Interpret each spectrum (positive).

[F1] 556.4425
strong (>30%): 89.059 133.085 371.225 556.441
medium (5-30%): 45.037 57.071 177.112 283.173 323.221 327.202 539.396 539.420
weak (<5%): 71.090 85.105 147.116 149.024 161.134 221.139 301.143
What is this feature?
The ion is C28H62NO9+. It comes off at 7.8 min.

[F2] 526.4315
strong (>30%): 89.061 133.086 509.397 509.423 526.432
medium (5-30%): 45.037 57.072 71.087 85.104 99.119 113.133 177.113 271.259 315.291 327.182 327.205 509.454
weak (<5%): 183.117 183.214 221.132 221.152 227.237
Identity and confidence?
Ion formula probably C27H60NO8+. A better scan would help confirm this. It comes off at 7.9 min.

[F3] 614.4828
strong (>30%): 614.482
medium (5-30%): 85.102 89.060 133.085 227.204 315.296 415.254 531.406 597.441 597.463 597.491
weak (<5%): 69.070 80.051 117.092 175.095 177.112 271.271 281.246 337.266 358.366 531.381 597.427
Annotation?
Ion formula probably C31H68NO10+. It comes off at 7.9 min.

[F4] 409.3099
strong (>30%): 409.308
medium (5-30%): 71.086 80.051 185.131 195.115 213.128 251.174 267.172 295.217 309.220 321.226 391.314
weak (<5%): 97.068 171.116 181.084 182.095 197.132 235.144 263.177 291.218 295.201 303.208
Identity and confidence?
Ion formula probably C28H41O2+. A better scan would help confirm this. It comes off at 7.9 min.

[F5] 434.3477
strong (>30%): 381.305 399.313 [C23H43O5+ (loss of H2O + NH3)]
medium (5-30%): 69.071 [C5H9+] 71.086 [C5H11+] 81.072 83.084 97.100 107.090 121.067 123.117 [C9H15+] 135.116 [C10H15+] 145.102 [C11H13+] 157.120 163.076 [C10H11O2+] 163.140 289.253 [C20H33O+ (loss of C3H15NO5)] 325.272 [C20H37O3+ (loss of C3H11NO3)] 325.281
weak (<5%): 67.055 [C5H7+] 111.080 [C7H11O+] 133.066 261.257
Identity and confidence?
Likely the lipid MG 20:1;O2 (C23H44O6, [M+NH4]+). It comes off at 7.9 min.

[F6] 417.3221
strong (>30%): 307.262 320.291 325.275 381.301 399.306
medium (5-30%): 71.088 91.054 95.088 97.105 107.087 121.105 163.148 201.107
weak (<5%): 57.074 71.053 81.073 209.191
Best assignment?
C23H45O6+; most likely C23H44O6 as [M+H]+. No structure assigned. It comes off at 7.9 min.

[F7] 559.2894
strong (>30%): 299.258 [C18H35O3+] 523.269 [C24H44O10P+ (loss of 2 H2O)]
medium (5-30%): 155.014 187.092 280.164 379.222 [C18H36O6P+ (loss of C6H12O6)] 524.349 541.286
weak (<5%): 85.104
Which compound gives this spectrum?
A weak lead: LPI 15:0, C24H47O12P, [M+H]+. It comes off at 7.9 min.

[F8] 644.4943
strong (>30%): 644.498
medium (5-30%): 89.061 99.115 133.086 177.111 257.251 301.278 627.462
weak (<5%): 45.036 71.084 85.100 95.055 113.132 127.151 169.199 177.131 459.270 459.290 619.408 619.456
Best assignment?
Ion formula probably C32H70NO11+. A better scan would help confirm this. It comes off at 7.9 min.

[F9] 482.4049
strong (>30%): 283.174 [C12H27O7+ (loss of C13H29N)] 465.380 [C25H53O7+ (loss of NH3)] 482.406 [precursor]
medium (5-30%): 45.037 57.073 71.086 [C5H11+] 85.102 [C6H13+] 89.061 113.137 127.147 133.084 133.094 167.117 177.115 184.131 239.150 [C10H23O6+]
weak (<5%): 109.102 185.137 195.121 225.091 271.267 315.292
Identity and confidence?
C25H56NO7+; most likely C25H52O7 as [M+NH4]+. No structure assigned. Class: Organooxygen compounds. It comes off at 7.9 min.
Possible structures for C25H52O7 [M+NH4]+ (probability): CCCCCCCCCCCCCOCCOCCOCCOCCOCCOCCO: 0.33; CC(C)CCCCCCCCCCOCCOCCOCCOCCOCCOCCO: 0.15; not listed: 0.52

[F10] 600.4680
strong (>30%): 89.060 [C4H9O2+] 583.445 [C30H63O10+ (loss of NH3)] 600.468 [precursor]
medium (5-30%): 85.100 133.085 [C6H13O3+] 135.115 159.076 221.139 [C10H21O5+] 228.231 257.247 [C16H33O2+] 415.252 [C18H39O10+ (loss of C12H27N)] 583.395
weak (<5%): 57.073 71.087 73.068 99.118 [C7H15+] 113.130 133.067 158.109 171.116 [C13H15+] 177.112 [C8H17O4+] 213.220 [C14H29O+]
Annotation?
[M+NH4]+ of C30H62O10; probably Polidocanol, CCCCCCCCCCCCOCCOCCOCCOCCOCCOCCOCCOCCOCCO or a near isomer. Class: Organooxygen compounds. It comes off at 8.0 min.
Possible structures for C30H62O10 [M+NH4]+ (probability): Polidocanol, CCCCCCCCCCCCOCCOCCOCCOCCOCCOCCOCCOCCOCCO: 0.77; not listed: 0.23

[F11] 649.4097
strong (>30%): 177.055 [C10H9O3+] 195.064 [C10H11O4+] 437.341 [C30H45O2+] 649.408 [precursor]
medium (5-30%): 135.119 145.027 [C9H5O2+] 175.150 [C13H19+] 177.167 189.163 [C14H21+] 201.162 203.179 [C15H23+] 207.175 [C14H23O+] 213.161 215.180 [C16H23+] 247.171 [C16H23O2+] 261.184 [C17H25O2+] 329.253 391.339 [C29H43+] 409.349 [C29H45O+] 411.322 427.349 455.343
Best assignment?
[M+H]+ of C40H56O7; a weak lead is Eucalyptolic acid, COc1cc(C=CC(=O)OC2C(O)CC3(C)C(CCC4(C)C3CC=C3C5CC(C)(C)CCC5(C(=O)O)CCC34C)C2(C)C)ccc1O or something close to it. Class: Prenol lipids. It comes off at 8.0 min.

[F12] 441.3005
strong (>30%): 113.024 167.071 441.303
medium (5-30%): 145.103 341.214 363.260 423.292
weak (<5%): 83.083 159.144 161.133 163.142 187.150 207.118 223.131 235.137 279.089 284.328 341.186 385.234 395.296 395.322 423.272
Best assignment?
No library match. Formula: undetermined. Neutral losses: H2O to 423.292. Fragments with one fitting formula: 113.024 C5H5O3+. It comes off at 8.0 min.

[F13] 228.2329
strong (>30%): 88.076 [C4H10NO+ (loss of C10H20)] 228.231 [precursor]
medium (5-30%): 41.042 43.057 57.071 [C4H9+ (loss of C10H21NO)] 69.070 [C5H9+ (loss of C9H21NO)] 74.060 [C3H8NO+ (loss of C11H22)] 102.091 [C5H12NO+ (loss of C9H18)] 116.106 [C6H14NO+ (loss of C8H16)]
weak (<5%): 44.015 55.055 [C4H7+ (loss of C10H23NO)] 57.035 67.056 71.050 [C4H7O+ (loss of C10H23N)] 71.086 [C5H11+ (loss of C9H19NO)] 72.046 [C3H6NO+ (loss of C11H24)] 81.070 [C6H9+ (loss of C8H21NO)] 83.086 [C6H11+ (loss of C8H19NO)] 85.101 [C6H13+ (loss of C8H17NO)] 86.061 [C4H8NO+ (loss of C10H22)] 95.083 130.122 [C7H16NO+ (loss of C7H14)]
Annotation?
[M+H]+ of C14H29NO; probably Tetradecanamide, CCCCCCCCCCCCCC(N)=O or a near isomer. Class: Fatty Acyls. It comes off at 8.0 min.
Possible structures for C14H29NO [M+H]+ (probability): Tetradecanamide, CCCCCCCCCCCCCC(N)=O: 0.88; not listed: 0.12

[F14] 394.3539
strong (>30%): 89.061 133.085 195.122 [C8H19O5+ (loss of C13H29N)] 377.325 [C21H45O5+ (loss of NH3)]
medium (5-30%): 45.036 57.074 69.071 [C5H9+] 71.088 79.055 [C6H7+] 85.103 91.052 113.134 118.121 127.149 [C9H19+] 131.085 [C10H11+] 145.101 [C11H13+] 151.093 201.167 267.209
weak (<5%): 117.070 [C9H9+] 215.151 225.166
Which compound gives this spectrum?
C21H48NO5+; most likely C21H44O5 as [M+NH4]+. No structure assigned. Class: Organooxygen compounds. It comes off at 8.0 min.
Possible structures for C21H44O5 [M+NH4]+ (probability): 2-[2-[2-(2-tridecoxyethoxy)ethoxy]ethoxy]ethanol, CCCCCCCCCCCCCOCCOCCOCCOCCO: 0.38; 2-[2-[2-[2-(11-methyldodecoxy)ethoxy]ethoxy]ethoxy]ethanol, CC(C)CCCCCCCCCCOCCOCCOCCOCCO: 0.06; 2-[2-[2-(2-tridecan-7-yloxyethoxy)ethoxy]ethoxy]ethanol, CCCCCCC(CCCCCC)OCCOCCOCCOCCO: 0.03; not listed: 0.53

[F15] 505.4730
strong (>30%): 228.231 [C14H30NO+]
medium (5-30%): 93.071 [C7H9+] 95.086 [C7H11+] 121.102 [C9H13+] 149.132 [C11H17+] 173.131 222.187 [C14H24NO+] 243.211 [C18H27+] 261.220 [C18H29O+] 278.250 [C18H32NO+]
weak (<5%): 67.057 79.055 81.069 91.056 107.089 109.100 119.083 123.119 131.085 161.133 [C12H17+] 177.167 181.157
Annotation?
Ion formula probably C32H61N2O2+. It comes off at 8.0 min.
Possible structures for C32H57NO2 [M+NH4]+ (probability): CCC=CCC=CCC=CCCCCCCCC(=O)NC(=O)CCCCCCCCCCCCC (in silico): 0.20; not listed: 0.80

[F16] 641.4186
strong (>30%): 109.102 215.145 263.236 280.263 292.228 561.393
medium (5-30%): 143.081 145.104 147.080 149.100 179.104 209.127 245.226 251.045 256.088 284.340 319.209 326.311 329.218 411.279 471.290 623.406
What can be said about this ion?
Ion formula probably C42H57O5+. Another ion of the same compound would help confirm this. It comes off at 8.0 min.

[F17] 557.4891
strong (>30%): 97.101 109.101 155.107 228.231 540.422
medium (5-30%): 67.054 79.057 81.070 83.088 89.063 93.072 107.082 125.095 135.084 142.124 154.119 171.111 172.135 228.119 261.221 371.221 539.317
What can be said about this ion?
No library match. Formula: undetermined. Fragments with one fitting formula: 155.107 C9H15O2+, 142.124 C8H16NO+, 97.101 C7H13+, 81.070 C6H9+, 67.054 C5H7+. It comes off at 8.0 min.

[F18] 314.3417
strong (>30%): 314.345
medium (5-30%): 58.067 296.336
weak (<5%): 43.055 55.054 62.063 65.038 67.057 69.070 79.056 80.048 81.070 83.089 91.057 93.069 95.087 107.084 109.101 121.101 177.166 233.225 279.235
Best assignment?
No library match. Formula: undetermined. Fragments with one fitting formula: 109.101 C8H13+, 81.070 C6H9+, 69.070 C5H9+, 55.054 C4H7+, 43.055 C3H7+. It comes off at 8.0 min.

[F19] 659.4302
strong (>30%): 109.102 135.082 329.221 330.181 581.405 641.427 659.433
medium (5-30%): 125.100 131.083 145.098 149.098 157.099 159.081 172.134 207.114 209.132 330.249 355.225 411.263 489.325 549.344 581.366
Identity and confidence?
Tentatively Fucoxanthin, CC(=O)OC1CC(C)(C)C(=C=CC(C)=CC=CC(C)=CC=CC=C(C)C=CC=C(C)C(=O)CC23OC2(C)CC(O)CC3(C)C)C(C)(O)C1 (C42H58O6, [M+H]+). It comes off at 8.0 min.

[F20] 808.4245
strong (>30%): 179.070 [C10H11O3+] 291.101 [C19H15O3+] 323.127 [C20H19O4+] 393.167 425.194 [C25H29O6+]
medium (5-30%): 137.059 [C8H9O2+] 161.059 [C10H9O2+] 177.058 199.075 [C13H11O2+] 259.073 263.130 [C18H17NO+•] 301.143 [C18H21O4+] 403.205 [C30H27O+] 527.258 808.427 [precursor]
weak (<5%): 131.052 147.043 231.079 261.149 295.136 311.123 689.337
What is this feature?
Ion formula probably C45H62NO12+. It comes off at 8.0 min.

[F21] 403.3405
strong (>30%): 385.332 [C23H45O4+ (loss of H2O)]
medium (5-30%): 69.072 71.085 [C5H11+] 81.071 [C6H9+] 83.087 85.099 93.073 95.086 [C7H11+] 97.067 97.103 107.085 [C8H11+] 111.080 [C7H11O+] 111.122 121.100 [C9H13+] 123.118 [C9H15+] 139.113 [C9H15O+] 149.132 [C11H17+] 205.195 [C15H25+ (loss of C8H22O5)] 275.282 293.287 311.297 367.319 [C23H43O3+ (loss of 2 H2O)]
Annotation?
A weak lead: MG 20:0;O, C23H46O5, [M+H]+. It comes off at 8.1 min.

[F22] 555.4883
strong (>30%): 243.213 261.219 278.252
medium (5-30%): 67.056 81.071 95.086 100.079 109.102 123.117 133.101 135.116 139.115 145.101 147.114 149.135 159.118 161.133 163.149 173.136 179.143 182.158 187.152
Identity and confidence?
Ion formula probably C36H63N2O2+. A better scan would help confirm this. It comes off at 8.1 min.

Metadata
Mass spectrometer: TripleTOF 5600
Method: positive mode, TripleTOF 5600
Run type: pooled QC
Dataset: Nitrogen deposition soil samples
